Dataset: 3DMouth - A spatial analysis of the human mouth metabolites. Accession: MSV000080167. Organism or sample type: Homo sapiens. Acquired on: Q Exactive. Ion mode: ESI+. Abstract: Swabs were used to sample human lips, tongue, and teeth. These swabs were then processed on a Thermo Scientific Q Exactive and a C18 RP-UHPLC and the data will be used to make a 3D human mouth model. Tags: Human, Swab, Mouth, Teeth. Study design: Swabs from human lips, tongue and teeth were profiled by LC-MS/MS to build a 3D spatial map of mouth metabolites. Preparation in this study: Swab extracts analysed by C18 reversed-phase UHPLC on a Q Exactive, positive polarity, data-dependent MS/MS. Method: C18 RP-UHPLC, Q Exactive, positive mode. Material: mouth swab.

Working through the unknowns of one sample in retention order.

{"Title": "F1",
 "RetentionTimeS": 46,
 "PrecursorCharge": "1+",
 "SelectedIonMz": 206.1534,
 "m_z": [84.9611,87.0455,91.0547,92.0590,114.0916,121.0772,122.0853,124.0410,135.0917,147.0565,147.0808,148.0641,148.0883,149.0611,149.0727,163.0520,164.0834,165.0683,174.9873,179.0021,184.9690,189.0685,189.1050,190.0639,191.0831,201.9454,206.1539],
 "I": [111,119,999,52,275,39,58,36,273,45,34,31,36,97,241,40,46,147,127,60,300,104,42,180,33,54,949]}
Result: Tentative composition C13H20NO+.

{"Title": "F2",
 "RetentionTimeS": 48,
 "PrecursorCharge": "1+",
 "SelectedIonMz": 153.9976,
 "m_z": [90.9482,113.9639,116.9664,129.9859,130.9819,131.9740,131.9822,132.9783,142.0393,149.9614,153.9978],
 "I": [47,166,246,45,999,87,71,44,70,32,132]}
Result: Likely inorganic or metal-containing ion.

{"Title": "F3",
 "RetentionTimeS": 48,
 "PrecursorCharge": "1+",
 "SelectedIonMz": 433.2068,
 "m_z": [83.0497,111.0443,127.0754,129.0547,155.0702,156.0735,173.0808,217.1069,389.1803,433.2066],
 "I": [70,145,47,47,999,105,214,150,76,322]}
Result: [M+H]+ of C20H32O10; best candidate, uncertain: 1,4,7,14,17,20-hexaoxacyclohexacosane-8,13,21,26-tetrone, O=C1CCCCC(=O)OCCOCCOC(=O)CCCCC(=O)OCCOCCO1. Class: Carboxylic acids and derivatives.
Fragment ions: 83.0497: C5H7O+ | 111.0443: C6H7O2+ | 127.0754: C7H11O2+ | 129.0547: C6H9O3+ | 173.0808: C8H13O4+ | 217.1069: C10H17O5+ | 389.1803: C18H29O9+ | 433.2066: C20H33O10+ (precursor)
Possible structures for C20H32O10 [M+H]+ (probability): 1,4,7,14,17,20-hexaoxacyclohexacosane-8,13,21,26-tetrone, O=C1CCCCC(=O)OCCOCCOC(=O)CCCCC(=O)OCCOCCO1 (0.67) | not listed (0.33)

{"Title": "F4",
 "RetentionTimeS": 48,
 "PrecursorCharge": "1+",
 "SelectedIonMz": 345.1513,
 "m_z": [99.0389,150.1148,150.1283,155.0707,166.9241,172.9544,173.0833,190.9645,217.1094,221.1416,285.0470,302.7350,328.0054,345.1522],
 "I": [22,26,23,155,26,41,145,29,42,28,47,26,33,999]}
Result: Tentative composition C14H26NaO8+. This ion alone may not settle the call.

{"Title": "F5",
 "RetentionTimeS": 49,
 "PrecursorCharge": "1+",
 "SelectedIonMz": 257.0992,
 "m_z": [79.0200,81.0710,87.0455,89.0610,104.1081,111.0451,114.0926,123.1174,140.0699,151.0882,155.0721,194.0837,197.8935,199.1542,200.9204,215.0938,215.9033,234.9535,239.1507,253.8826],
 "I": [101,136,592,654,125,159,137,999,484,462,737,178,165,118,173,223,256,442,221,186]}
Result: By mass alone: 89.0610 C4H9O2+, 87.0455 C4H7O2+, 81.0710 C6H9+. No confident formula. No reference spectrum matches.

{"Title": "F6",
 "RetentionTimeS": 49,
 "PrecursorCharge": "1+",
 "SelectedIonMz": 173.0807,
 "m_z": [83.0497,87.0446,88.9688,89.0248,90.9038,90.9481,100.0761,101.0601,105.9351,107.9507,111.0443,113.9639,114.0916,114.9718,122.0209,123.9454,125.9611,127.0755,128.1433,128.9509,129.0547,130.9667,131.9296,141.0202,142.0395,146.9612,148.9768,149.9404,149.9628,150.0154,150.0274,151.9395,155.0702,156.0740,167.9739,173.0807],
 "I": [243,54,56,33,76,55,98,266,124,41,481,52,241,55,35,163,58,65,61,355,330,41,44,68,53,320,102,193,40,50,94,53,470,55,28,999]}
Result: The ion is C8H13O4+. Possibly formed in the source.

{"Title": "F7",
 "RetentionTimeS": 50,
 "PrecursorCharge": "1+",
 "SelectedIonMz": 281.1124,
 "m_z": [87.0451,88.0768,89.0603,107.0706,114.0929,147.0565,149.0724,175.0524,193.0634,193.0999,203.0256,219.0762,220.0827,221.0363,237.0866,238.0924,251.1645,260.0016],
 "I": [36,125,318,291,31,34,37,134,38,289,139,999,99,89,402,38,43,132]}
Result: Tentative composition C13H17N2O5+. This scan alone may not settle the call.
Fragment ions: 88.0768: C4H10NO+ | 89.0603: C4H9O2+ | 107.0706: C4H11O3+ | 219.0762: C11H11N2O3+ | 237.0866: C11H13N2O4+
Possible structures for C13H18N2O6 [M+H-H2O]+ (probability): Cc1ccc(NC(=O)OCCO)cc1NC(=O)OCCO (0.16) | not listed (0.84)

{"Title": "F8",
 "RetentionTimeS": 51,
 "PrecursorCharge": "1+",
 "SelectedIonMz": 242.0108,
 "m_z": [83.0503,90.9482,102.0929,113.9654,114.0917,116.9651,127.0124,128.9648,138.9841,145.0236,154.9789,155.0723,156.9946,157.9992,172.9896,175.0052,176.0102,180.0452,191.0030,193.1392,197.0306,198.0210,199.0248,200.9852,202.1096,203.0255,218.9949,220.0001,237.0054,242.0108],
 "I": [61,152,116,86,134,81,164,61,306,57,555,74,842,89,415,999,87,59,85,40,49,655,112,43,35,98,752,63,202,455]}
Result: Likely iron adduct ion: FeC8H12NO4+.

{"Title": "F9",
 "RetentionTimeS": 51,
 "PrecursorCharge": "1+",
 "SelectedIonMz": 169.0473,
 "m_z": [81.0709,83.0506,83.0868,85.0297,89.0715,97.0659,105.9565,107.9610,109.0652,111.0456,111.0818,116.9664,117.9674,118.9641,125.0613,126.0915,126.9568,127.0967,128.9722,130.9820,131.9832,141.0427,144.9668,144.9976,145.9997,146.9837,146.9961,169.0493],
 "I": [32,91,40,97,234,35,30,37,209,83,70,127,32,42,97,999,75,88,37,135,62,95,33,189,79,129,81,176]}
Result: Tentative composition C6H10NaO4+. This scan alone may not settle the call. Much of the strong signal is not assigned to this ion.

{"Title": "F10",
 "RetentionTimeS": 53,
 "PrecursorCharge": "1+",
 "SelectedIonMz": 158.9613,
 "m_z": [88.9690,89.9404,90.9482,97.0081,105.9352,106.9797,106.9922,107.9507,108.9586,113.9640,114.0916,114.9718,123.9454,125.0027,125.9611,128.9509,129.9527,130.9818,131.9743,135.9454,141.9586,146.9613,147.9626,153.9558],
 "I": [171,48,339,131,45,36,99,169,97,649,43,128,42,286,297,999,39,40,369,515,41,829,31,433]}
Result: Likely inorganic or metal-containing ion.

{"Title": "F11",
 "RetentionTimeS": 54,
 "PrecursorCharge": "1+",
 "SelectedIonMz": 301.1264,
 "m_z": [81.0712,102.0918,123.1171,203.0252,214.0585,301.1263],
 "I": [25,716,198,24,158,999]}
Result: Likely formula C13H18N4O3 ([M+Na]+, ion C13H18N4NaO3+). This ion alone may not settle the call.
Fragment ions: 102.0918: C5H12NO+ | 123.1171: C9H15+ | 214.0585: C9H9N3NaO2+ | 301.1263: C13H18N4NaO3+ (precursor)

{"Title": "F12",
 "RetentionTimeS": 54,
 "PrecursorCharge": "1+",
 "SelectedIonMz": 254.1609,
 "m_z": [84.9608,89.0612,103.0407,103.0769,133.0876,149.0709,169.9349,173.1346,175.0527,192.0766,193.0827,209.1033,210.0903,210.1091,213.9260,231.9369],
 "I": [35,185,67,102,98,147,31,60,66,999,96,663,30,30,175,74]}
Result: Losses from the precursor: C2H7N to 209.1033. By mass alone: 103.0769 C5H11O2+, 89.0612 C4H9O2+. No confident formula. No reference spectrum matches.

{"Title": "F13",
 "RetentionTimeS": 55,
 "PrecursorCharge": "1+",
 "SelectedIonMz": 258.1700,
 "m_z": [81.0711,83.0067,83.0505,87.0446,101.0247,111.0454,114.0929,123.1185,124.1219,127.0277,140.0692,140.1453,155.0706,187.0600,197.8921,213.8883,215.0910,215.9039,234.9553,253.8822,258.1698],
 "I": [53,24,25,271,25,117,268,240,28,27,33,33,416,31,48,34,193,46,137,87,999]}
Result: Tentative composition C13H24NO4+. This scan alone may not settle the call.
Fragment ions: 81.0711: C6H9+ | 83.0505: C5H7O+ | 87.0446: C4H7O2+ | 101.0247: C4H5O3+ | 111.0454: C6H7O2+ | 114.0929: C6H12NO+ | 258.1698: C13H24NO4+ (precursor)
Possible structures for C13H23NO4 [M+H]+ (probability): 4-oxo-4-(2,2,6,6-tetramethylpiperidin-4-yl)oxybutanoic acid, CC1(C)CC(OC(=O)CCC(=O)O)CC(C)(C)N1 (0.11) | not listed (0.89)

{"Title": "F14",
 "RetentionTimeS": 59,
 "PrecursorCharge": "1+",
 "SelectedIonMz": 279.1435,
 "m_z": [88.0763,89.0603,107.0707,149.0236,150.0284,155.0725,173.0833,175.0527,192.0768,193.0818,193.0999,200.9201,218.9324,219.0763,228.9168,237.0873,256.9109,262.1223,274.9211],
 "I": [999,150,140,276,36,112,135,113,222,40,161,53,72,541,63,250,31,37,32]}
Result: Likely formula C13H18N4O3 ([M+H]+, ion C13H19N4O3+).
Fragment ions: 88.0763: C4H10NO+ | 107.0707: C4H11O3+ | 149.0236: C8H5O3+ | 173.0833: C9H9N4+ | 192.0768: C9H10N3O2+ | 219.0763: C11H11N2O3+

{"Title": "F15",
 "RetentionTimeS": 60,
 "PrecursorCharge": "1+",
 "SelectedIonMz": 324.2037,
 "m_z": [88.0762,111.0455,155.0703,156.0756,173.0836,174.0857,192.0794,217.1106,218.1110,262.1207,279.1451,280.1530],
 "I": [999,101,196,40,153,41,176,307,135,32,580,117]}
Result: Losses from the precursor: C2H7N to 279.1451. By mass alone: 111.0455 C6H7O2+, 88.0762 C4H10NO+. No confident formula. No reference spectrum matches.

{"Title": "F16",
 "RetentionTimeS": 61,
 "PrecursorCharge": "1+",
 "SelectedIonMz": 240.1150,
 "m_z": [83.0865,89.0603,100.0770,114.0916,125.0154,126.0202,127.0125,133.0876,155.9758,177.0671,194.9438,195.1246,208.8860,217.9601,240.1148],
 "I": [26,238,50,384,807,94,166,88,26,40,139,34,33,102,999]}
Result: Tentative composition C13H19ClNO+.
Fragment ions: 100.0770: C5H10NO+ | 114.0916: C6H12NO+ | 125.0154: C7H6Cl+ | 240.1148: C13H19ClNO+ (precursor)
